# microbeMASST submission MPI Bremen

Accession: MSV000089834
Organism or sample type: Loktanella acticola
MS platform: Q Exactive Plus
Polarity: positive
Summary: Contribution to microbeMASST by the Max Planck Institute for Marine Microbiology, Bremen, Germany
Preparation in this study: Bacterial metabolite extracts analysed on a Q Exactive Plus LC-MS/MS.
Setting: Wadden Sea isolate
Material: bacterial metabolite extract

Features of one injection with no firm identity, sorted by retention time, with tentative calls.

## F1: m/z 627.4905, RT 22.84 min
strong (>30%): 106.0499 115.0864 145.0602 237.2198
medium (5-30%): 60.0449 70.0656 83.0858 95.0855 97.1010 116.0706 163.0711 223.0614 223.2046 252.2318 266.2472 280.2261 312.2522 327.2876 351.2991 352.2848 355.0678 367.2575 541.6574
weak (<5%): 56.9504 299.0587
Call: C35H67N2O7+; most likely C35H66N2O7 as [M+H]+. No structure assigned.
Peak assignments: 60.0449 C2H6NO+; 70.0656 C4H8N+; 83.0858 C6H11+; 95.0855 C7H11+; 97.1010 C7H13+; 106.0499 C3H8NO3+; 115.0864 C5H11N2O+; 116.0706 C5H10NO2+; 145.0602 C5H9N2O3+; 163.0711 C5H11N2O4+; 223.2046 C15H27O+; 252.2318 C16H30NO+; 266.2472 C17H32NO+; 280.2261 C17H30NO2+; 312.2522 C18H34NO3+; 327.2876 C20H39O3+; 351.2991 C21H39N2O2+; 352.2848 C21H38NO3+; 367.2575 C20H35N2O4+
Structure candidates for C35H66N2O7 [M+H]+, most likely first: NAGlySer 14:0/16:0, CCCCCCCCCCCCCC(=O)OC(CCCCCCCC)CCCCCCC(=O)NCC(=O)NC(CO)C(=O)O: 9%; CC(C)CCCCCCCCCCC(=O)OC(CCCCCCCCCCC(C)C)CC(=O)NCC(=O)NC(CO)C(=O)O (in silico): 5%; CCCCCCCCCCCCCC(=O)OC(CCCCCCCCCCCCC)CC(=O)NCC(=O)NC(CO)C(=O)O (in silico): 3%; something else: 83%

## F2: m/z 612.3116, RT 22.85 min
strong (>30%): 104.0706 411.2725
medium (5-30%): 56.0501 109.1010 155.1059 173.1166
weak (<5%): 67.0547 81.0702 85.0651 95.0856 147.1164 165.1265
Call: Small ions: 109.1010 C8H13+, 104.0706 C4H10NO2+. Formula: undetermined. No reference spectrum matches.

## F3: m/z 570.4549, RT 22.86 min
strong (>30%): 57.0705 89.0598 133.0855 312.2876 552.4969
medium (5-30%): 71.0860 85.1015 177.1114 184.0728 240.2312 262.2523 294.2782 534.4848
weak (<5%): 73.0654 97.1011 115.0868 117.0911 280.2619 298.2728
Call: Best ion formula, uncertain: C29H64NO9+.
Peak assignments: 57.0705 C4H9+; 71.0860 C5H11+; 85.1015 C6H13+; 89.0598 C4H9O2+; 97.1011 C7H13+; 133.0855 C6H13O3+; 177.1114 C8H17O4+; 184.0728 C9H12O4+•; 240.2312 C15H30NO+; 262.2523 C18H32N+; 294.2782 C19H36NO+

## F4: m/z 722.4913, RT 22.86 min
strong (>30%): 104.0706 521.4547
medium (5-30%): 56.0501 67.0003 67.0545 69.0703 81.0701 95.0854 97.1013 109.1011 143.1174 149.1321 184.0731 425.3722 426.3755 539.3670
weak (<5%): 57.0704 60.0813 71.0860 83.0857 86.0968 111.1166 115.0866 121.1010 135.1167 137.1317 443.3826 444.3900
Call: Small ions: 149.1321 C11H17+, 143.1174 C7H15N2O+, 109.1011 C8H13+, 104.0706 C4H10NO2+, 97.1013 C7H13+, 95.0854 C7H11+, 81.0701 C6H9+, 69.0703 C5H9+, 67.0545 C5H7+. Formula: undetermined. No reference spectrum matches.

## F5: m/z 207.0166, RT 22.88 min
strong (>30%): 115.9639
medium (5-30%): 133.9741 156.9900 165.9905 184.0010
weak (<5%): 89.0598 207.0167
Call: Likely inorganic or metal-containing ion.

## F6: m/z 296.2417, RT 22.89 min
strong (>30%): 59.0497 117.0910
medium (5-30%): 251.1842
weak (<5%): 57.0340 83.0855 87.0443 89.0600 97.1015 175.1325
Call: C14H34NO5+; most likely C14H30O5 as [M+NH4]+. No structure assigned.
Peak assignments: 57.0340 C3H5O+; 59.0497 C3H7O+; 83.0855 C6H11+; 89.0600 C4H9O2+; 117.0910 C6H13O2+ (loss of C8H21NO3); 251.1842 C12H27O5+ (loss of C2H7N)
Structure candidates for C14H30O5 [M+NH4]+, most likely first: CCOCC(C)OCC(C)OCC(C)OCC(C)O: 27%; 2-[2-[2-(2-ethoxypropoxy)propoxy]propoxy]propan-1-ol, CCOC(C)COC(C)COC(C)COC(C)CO: 8%; CCOCCCOCCCOCCCOCCCO (in silico): 3%; something else: 62%

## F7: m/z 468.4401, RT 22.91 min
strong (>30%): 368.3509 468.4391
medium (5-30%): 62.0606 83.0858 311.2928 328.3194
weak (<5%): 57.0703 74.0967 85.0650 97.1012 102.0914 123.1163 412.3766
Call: Likely CCCCCCCCCCCCCCCCCC(=O)OCCN1C(C)(C)CC(O)CC1(C)C or a close isomer (C29H57NO3, [M+H]+). Likely class: Fatty Acyls.
Peak assignments: 57.0703 C4H9+; 62.0606 C2H8NO+; 83.0858 C6H11+; 85.0650 C5H9O+; 102.0914 C5H12NO+; 311.2928 C20H39O2+ (loss of C9H19NO); 328.3194 C20H42NO2+ (loss of C9H16O); 368.3509 C23H46NO2+ (loss of C6H12O); 468.4391 C29H58NO3+ precursor
Structure candidates for C29H57NO3 [M+H]+, most likely first: CCCCCCCCCCCCCCCCCC(=O)OCCN1C(C)(C)CC(O)CC1(C)C: 71%; something else: 29%

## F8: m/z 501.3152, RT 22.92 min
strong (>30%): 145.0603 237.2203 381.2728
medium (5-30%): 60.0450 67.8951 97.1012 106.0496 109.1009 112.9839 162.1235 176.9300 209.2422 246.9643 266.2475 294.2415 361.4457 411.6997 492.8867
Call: C25H45N2O8+; most likely C25H44N2O8 as [M+H]+. No structure assigned.
Peak assignments: 60.0450 C2H6NO+; 97.1012 C7H13+; 106.0496 C3H8NO3+; 109.1009 C8H13+; 145.0603 C5H9N2O3+; 237.2203 C16H29O+; 266.2475 C17H32NO+; 294.2415 C18H32NO2+; 381.2728 C21H37N2O4+ (loss of C4H8O4)

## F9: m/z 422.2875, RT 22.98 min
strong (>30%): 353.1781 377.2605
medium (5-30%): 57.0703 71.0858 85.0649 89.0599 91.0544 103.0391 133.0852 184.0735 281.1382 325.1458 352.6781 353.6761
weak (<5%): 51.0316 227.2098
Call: Small ions: 103.0391 C4H7O3+, 91.0544 C7H7+, 89.0599 C4H9O2+, 85.0649 C5H9O+, 71.0858 C5H11+, 57.0703 C4H9+. Often a marker: 89.0599 (polyethylene glycol unit); isomers are possible. Formula: undetermined. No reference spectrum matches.

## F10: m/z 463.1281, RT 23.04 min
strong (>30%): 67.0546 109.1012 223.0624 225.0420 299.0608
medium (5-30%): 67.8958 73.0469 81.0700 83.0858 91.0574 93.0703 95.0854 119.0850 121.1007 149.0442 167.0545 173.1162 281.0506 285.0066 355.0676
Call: Best ion formula, uncertain: C23H22F3N2O3S+.
Peak assignments: 67.0546 C5H7+; 81.0700 C6H9+; 83.0858 C6H11+; 91.0574 C4H11S+; 95.0854 C7H11+; 109.1012 C8H13+; 119.0850 C9H11+; 121.1007 C9H13+; 173.1162 C9H17O3+; 281.0506 C16H7F2N2O+ (loss of C7H15FO2S); 299.0608 C16H13NO3S+•; 355.0676 C19H10F3N2O2+ (loss of C4H12OS)

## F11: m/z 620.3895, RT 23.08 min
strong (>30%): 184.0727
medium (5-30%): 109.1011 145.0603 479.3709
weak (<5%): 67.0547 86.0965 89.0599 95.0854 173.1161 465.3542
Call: Best ion formula, uncertain: C31H59NO9P+.
Peak assignments: 86.0965 C5H12N+; 109.1011 C8H13+; 184.0727 C5H15NO4P+; 479.3709 C29H51O5+ (loss of C2H8NO4P)

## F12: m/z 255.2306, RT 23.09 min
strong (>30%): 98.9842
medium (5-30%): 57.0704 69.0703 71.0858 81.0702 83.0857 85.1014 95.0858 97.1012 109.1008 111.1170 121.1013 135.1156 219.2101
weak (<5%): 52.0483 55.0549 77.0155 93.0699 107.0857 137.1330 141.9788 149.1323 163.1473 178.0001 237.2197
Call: Ion formula C16H31O2+; adduct and structure open. Likely class: Fatty Acyls.
Peak assignments: 55.0549 C4H7+; 57.0704 C4H9+ (loss of C12H22O2); 69.0703 C5H9+ (loss of C11H22O2); 71.0858 C5H11+ (loss of C11H20O2); 81.0702 C6H9+ (loss of C10H22O2); 83.0857 C6H11+ (loss of C10H20O2); 85.1014 C6H13+ (loss of C10H18O2); 95.0858 C7H11+ (loss of C9H20O2); 97.1012 C7H13+ (loss of C9H18O2); 109.1008 C8H13+ (loss of C8H18O2); 111.1170 C8H15+ (loss of C8H16O2); 121.1013 C9H13+ (loss of C7H18O2); 135.1156 C10H15+ (loss of C6H16O2); 219.2101 C16H27+ (loss of 2 H2O)

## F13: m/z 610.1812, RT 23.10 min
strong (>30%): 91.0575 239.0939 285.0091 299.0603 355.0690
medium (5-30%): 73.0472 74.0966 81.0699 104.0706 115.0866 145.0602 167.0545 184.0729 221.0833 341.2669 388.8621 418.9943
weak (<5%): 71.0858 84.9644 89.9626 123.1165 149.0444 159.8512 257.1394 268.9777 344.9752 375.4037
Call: Likely siloxane background ion.

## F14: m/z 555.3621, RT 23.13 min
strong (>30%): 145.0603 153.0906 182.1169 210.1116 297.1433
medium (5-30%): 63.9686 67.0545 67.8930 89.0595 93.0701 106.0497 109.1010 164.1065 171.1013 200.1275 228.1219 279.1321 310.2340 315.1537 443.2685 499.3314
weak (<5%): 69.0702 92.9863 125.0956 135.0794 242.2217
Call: C29H51N2O8+; most likely C29H50N2O8 as [M+H]+. No structure assigned.
Peak assignments: 67.0545 C5H7+; 69.0702 C5H9+; 93.0701 C7H9+; 106.0497 C3H8NO3+; 109.1010 C8H13+; 125.0956 C8H13O+; 135.0794 C9H11O+; 145.0603 C5H9N2O3+; 153.0906 C9H13O2+; 164.1065 C10H14NO+; 171.1013 C9H15O3+; 182.1169 C10H16NO2+; 200.1275 C10H18NO3+; 210.1116 C11H16NO3+; 228.1219 C11H18NO4+; 297.1433 C14H21N2O5+; 315.1537 C14H23N2O6+

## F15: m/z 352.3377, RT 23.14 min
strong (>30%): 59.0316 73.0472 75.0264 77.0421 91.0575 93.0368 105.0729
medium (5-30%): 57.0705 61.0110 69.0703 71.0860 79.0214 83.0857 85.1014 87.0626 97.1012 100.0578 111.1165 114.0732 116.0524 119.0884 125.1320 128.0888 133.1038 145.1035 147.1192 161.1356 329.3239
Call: Small ions: 125.1320 C9H17+, 111.1165 C8H15+, 97.1012 C7H13+, 85.1014 C6H13+, 83.0857 C6H11+, 71.0860 C5H11+, 69.0703 C5H9+. Formula: undetermined. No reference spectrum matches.
